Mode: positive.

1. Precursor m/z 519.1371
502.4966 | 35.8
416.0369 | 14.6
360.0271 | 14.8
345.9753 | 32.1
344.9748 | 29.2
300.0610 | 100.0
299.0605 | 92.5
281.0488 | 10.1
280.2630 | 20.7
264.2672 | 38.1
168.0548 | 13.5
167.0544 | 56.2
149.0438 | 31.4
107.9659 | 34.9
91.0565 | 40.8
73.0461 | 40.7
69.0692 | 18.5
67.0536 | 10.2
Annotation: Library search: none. No confident formula. Small ions: 69.0692 C5H9+, 67.0536 C5H7+. tR 10.3 min.

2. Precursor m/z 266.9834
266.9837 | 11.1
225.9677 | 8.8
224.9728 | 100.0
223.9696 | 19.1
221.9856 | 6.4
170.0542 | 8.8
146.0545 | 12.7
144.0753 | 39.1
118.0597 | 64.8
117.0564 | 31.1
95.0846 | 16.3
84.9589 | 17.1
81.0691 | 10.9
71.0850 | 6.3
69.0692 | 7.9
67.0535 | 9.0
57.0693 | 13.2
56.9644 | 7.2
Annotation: Ion formula probably C11H9BrNO2+. What was isolated is the M+1 isotope of that ion. tR 10.3 min.

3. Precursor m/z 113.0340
113.0337 | 82.7 "precursor"
96.0436 | 4.0
96.0072 | 60.3 "C4H2NO2+ (loss of NH3)"
95.0483 | 7.1
95.0233 | 7.3 "C4H3N2O+ (loss of H2O)"
71.0485 | 20.7
70.0645 | 4.3
70.0281 | 100.0 "C3H4NO+ (loss of HNCO)"
69.0441 | 7.9 "C3H5N2+ (loss of CO2)"
68.0125 | 5.7 "C3H2NO+ (loss of CH3NO)"
67.0536 | 38.6
65.0380 | 7.7
62.9285 | 12.1
57.0695 | 3.8
57.0330 | 7.2 "C3H5O+ (loss of CN2O)"
56.9643 | 12.5
55.0174 | 7.6 "C3H3O+ (loss of CH2N2O)"
53.0382 | 4.5
Annotation: [M+H]+ of C4H4N2O2; best candidate, uncertain: Uracil, O=c1cc[nH]c(=O)[nH]1. Class: Diazines. (p = 0.60). tR 10.3 min.
Structure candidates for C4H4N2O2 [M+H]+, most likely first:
- Uracil, O=c1cc[nH]c(=O)[nH]1: 0.60
- not listed: 0.40

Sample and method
Source: Homo sapiens
Instrument: Orbitrap Fusion Lumos
This injection: group: suite 2 material A; extract: cold ethanol protein precipitation; method: C18 HSS T3, positive mode; material: plasma (NIST RM 8231 suite)
Study: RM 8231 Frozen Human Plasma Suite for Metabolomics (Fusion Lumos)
Tags: metabolomics, reference material, plasma, high resolution, orbitrap, SRM
MassIVE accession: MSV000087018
